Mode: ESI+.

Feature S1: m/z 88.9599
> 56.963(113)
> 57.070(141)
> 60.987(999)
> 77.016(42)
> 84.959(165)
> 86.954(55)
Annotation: Likely inorganic or metal-containing ion. Observed at 8.4 min.

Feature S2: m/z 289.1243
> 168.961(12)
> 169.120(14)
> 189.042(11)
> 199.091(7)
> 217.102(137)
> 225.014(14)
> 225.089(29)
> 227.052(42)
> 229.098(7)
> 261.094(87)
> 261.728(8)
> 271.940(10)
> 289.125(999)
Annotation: Best ion formula, uncertain: C11H22NaO7+. Observed at 8.4 min.

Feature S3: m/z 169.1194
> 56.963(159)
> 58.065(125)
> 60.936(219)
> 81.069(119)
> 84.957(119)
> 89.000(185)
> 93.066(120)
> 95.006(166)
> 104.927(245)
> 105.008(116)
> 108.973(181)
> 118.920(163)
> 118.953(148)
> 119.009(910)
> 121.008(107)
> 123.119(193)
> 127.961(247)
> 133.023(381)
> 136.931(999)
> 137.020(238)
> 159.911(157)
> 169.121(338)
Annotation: Unassigned. Observed at 8.4 min.

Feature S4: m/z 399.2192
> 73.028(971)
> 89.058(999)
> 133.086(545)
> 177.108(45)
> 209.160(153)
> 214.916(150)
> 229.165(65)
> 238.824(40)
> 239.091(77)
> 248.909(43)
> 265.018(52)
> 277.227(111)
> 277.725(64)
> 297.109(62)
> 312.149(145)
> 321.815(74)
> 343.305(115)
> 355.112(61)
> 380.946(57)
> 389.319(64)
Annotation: Likely formula C17H34O10 ([M+H]+, ion C17H35O10+). A better scan would help confirm this. Observed at 8.3 min.
Structure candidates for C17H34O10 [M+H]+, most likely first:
  O=COCCOCCOCCOCCOCCOCCOCCOCCO (in silico): 0.12
  O=C(O)CCOCCOCCOCCOCCOCCOCCOCCO: 0.11
  other: 0.77
Fragment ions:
  73.028: C3H5O2+
  89.058: C4H9O2+
  133.086: C6H13O3+

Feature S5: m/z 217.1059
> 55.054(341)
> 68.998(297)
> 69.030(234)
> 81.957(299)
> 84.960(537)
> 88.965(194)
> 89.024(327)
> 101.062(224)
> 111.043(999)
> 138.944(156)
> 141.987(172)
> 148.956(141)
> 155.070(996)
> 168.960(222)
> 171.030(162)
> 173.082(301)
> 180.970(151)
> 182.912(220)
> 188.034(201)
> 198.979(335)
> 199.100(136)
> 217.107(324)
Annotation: Best ion formula, uncertain: C10H17O5+. Some main peaks are unassigned, so the spectrum may be mixed. Observed at 8.3 min.

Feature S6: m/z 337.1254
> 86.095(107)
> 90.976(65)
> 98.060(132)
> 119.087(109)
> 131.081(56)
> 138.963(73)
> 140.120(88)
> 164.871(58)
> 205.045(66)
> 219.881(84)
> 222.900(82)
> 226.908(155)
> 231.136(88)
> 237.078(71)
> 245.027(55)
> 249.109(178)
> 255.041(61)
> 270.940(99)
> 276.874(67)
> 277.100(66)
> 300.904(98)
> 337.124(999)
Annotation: Unknown. Observed at 8.6 min.

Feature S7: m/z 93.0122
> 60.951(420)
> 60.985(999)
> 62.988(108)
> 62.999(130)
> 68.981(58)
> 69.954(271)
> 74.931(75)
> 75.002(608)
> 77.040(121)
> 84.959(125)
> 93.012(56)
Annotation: Likely inorganic or metal-containing ion. A better scan would help confirm this. Observed at 8.6 min.

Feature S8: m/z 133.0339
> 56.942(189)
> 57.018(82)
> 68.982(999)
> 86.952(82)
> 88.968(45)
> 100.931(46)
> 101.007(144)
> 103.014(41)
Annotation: Likely magnesium adduct ion: MgC3H9O4+. Observed at 8.6 min.

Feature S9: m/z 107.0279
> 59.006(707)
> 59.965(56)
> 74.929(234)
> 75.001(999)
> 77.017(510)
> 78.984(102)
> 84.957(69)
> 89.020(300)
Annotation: Mass differences fit CH2O to 77.017, CH4O to 75.001. Observed at 8.3 min.

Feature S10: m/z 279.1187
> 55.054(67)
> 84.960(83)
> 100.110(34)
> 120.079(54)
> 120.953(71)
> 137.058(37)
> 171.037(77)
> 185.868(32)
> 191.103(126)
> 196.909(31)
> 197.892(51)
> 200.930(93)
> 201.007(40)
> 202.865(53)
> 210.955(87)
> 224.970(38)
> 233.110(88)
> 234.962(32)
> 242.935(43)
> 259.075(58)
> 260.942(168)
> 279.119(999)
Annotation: No annotation. Observed at 8.3 min.

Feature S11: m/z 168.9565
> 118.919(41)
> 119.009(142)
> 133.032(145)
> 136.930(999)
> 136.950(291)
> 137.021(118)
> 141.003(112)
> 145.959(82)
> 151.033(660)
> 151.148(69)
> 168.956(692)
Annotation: Likely inorganic or metal-containing ion. A better scan would help confirm this. Observed at 8.3 min.

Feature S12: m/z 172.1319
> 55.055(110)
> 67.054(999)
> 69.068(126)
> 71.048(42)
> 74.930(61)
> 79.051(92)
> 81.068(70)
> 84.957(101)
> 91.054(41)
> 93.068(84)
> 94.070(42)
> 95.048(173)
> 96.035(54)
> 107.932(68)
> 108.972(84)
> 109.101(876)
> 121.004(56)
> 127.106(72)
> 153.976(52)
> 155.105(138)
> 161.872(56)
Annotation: Composition C9H18NO2+; not identified further. A better scan would help confirm this. Observed at 8.5 min.
Fragment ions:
  55.055: C4H7+
  67.054: C5H7+
  71.048: C4H7O+
  91.054: C7H7+ (C2H11NO2 lost)
  109.101: C8H13+ (CH5NO2 lost)
  155.105: C9H15O2+ (NH3 lost)

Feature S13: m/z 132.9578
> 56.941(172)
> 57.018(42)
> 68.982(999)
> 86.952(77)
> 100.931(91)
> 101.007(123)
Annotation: Likely inorganic or metal-containing ion. Observed at 8.3 min.

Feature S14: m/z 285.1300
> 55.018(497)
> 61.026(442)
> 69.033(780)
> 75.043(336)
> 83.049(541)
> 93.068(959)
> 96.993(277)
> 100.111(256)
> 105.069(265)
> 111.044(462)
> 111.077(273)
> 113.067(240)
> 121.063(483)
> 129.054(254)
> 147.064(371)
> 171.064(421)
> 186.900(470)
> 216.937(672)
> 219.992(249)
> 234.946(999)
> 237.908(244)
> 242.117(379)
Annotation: Best ion formula, uncertain: C12H22NaO6+. Observed at 8.5 min.

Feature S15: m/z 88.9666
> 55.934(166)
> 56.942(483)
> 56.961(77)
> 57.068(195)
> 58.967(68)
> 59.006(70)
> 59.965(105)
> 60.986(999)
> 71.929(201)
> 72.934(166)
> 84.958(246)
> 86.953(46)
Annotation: Likely inorganic or metal-containing ion. Observed at 8.5 min.

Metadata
Organism: Mus musculus
MS platform: 6545 Q-TOF LC/MS
Study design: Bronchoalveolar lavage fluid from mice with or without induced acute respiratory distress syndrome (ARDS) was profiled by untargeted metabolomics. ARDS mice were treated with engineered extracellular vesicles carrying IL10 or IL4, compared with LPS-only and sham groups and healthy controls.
Health: ARDS model
Extract: chloroform-methanol-water (1:3:1)
Material: bronchoalveolar lavage fluid
Treatment: sham (no EV treatment)
Latitude and longitude as deposited: 40.00 N, 83.02 W
Study: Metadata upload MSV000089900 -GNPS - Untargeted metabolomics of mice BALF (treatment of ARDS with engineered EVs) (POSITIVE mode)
